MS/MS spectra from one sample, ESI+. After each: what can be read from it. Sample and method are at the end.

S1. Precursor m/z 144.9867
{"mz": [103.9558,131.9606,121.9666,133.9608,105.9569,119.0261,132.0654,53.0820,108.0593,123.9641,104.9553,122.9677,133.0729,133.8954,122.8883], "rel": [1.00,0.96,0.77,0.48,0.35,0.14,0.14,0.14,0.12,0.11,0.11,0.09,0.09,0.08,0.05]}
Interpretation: Reads as inorganic or metal-containing ion. Elutes at 9.1 min.

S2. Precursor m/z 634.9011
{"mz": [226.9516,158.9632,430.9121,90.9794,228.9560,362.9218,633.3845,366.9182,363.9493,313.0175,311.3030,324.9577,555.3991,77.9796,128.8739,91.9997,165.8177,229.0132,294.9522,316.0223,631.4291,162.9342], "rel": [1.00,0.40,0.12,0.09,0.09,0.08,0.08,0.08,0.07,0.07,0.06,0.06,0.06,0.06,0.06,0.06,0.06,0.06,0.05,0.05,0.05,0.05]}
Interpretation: Reads as inorganic or metal-containing ion. Elutes at 9.6 min.

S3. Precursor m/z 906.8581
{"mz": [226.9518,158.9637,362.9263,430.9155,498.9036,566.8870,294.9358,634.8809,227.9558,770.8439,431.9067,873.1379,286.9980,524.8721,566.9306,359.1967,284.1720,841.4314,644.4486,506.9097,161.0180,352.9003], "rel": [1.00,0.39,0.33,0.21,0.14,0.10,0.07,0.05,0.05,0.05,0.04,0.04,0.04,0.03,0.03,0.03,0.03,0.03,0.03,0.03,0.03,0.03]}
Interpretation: Probably not a sample metabolite as such: salt cluster ion, C15H19O26Na11K+. Elutes at 9.6 min.

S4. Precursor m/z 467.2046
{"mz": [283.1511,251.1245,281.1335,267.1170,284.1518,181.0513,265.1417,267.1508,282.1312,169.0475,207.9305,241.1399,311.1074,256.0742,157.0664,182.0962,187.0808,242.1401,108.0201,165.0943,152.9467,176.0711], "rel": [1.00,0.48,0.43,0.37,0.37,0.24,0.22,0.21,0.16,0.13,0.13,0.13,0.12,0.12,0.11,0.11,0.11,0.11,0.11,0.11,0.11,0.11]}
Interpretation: Tentative composition C25H32NaO7+. Another ion of the same compound would help confirm this. Elutes at 2.8 min.

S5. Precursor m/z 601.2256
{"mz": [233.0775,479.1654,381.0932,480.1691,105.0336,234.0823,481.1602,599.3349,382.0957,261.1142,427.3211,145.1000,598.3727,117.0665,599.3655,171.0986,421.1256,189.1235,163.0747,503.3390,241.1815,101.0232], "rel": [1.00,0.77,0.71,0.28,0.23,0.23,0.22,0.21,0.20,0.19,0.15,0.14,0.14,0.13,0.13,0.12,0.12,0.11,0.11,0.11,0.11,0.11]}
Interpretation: Tentative composition C29H38NaO12+. Elutes at 6.2 min.

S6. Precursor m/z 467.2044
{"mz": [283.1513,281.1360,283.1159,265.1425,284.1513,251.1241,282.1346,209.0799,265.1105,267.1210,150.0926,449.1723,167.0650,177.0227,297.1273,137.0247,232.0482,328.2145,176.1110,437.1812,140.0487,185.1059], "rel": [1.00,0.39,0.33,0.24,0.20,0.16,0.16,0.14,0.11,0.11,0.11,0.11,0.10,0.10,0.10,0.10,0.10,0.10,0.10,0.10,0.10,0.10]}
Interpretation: Tentative composition C25H32NaO7+. Another ion of the same compound would help confirm this. Elutes at 2.9 min.
Assigned peaks: 297.1273 C22H17O+; 283.1513 C13H24NaO5+; 283.1159 C12H20NaO6+; 281.1360 C13H22NaO5+; 267.1210 C12H20NaO5+; 265.1425 C15H21O4+; 209.0799 C11H13O4+

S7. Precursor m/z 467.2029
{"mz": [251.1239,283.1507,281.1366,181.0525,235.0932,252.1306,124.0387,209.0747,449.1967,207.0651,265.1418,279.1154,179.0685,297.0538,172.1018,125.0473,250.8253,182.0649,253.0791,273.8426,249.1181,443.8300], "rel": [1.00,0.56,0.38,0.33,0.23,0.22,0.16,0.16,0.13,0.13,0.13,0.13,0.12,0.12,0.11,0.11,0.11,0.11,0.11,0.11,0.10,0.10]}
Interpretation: Tentative composition C25H32NaO7+. Another ion of the same compound would help confirm this. Elutes at 2.8 min.

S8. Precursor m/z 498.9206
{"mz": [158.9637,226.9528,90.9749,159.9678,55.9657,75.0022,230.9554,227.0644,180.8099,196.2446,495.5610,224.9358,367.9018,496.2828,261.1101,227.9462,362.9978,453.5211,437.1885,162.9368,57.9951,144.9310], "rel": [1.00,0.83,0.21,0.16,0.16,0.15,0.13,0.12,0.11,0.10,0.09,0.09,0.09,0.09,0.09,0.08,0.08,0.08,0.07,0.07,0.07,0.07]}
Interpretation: Reads as inorganic or metal-containing ion. Elutes at 9.6 min.

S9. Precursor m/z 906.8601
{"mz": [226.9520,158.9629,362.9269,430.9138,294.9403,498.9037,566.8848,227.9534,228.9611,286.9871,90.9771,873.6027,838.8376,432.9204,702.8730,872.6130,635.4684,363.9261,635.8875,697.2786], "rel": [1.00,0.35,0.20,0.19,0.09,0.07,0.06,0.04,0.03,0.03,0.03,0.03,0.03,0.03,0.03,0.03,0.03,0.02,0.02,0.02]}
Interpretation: Probably not a sample metabolite as such: salt cluster ion, C15H19O26Na11K+. Elutes at 9.6 min.

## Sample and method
Source given for the study: LapTop
MS platform: maXis
Study design: 47 runs from 96-well plate positions, measured on a maXis instrument.
Project: LapTop v2
